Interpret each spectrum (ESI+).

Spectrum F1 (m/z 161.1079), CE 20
1. 53.9540[15]
2. 62.8931[14]
3. 134.0969[45] [C9H12N+ (HCN lost)]
4. 144.0811[52] [C10H10N+ (NH3 lost)]
5. 154.8256[17]
6. 154.8711[14]
7. 161.1078[999] [C10H13N2+ precursor]
Interpretation: Likely formula C10H12N2 ([M+H]+, ion C10H13N2+). This scan alone may not settle the call.

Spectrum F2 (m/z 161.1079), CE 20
1. 78.1010[13]
2. 134.0970[29] [C9H12N+ (HCN lost)]
3. 144.0809[55] [C10H10N+ (NH3 lost)]
4. 161.1077[999] [C10H13N2+ precursor]
Interpretation: Likely formula C10H12N2 ([M+H]+, ion C10H13N2+).
Candidates for C10H12N2 [M+H]+, with the chance of each: Anatabine, C1=CCC(c2cccnc2)NC1 (0.07); Tryptamine, NCCc1c[nH]c2ccccc12 (0.04); something else (0.89)

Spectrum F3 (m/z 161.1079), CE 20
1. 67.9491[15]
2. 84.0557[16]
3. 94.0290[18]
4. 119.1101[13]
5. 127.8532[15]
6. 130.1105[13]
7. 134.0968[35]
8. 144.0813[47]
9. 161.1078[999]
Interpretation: Tentative composition C10H13N2+. This scan alone may not settle the call.

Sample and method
Organism: Bacteroides uniformis
MS platform: Thermo Orbitrap Exploris 480
Study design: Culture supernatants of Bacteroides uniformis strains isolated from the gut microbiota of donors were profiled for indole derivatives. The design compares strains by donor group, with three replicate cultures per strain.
This injection: medium: tryptic soy broth; strain: strain A1; material: culture supernatant; sample source: Human gut bacteria; chromatography: Reversed phase; CORTECS UPLC T3 (50 x 2.1mm, 1.6um)
Study: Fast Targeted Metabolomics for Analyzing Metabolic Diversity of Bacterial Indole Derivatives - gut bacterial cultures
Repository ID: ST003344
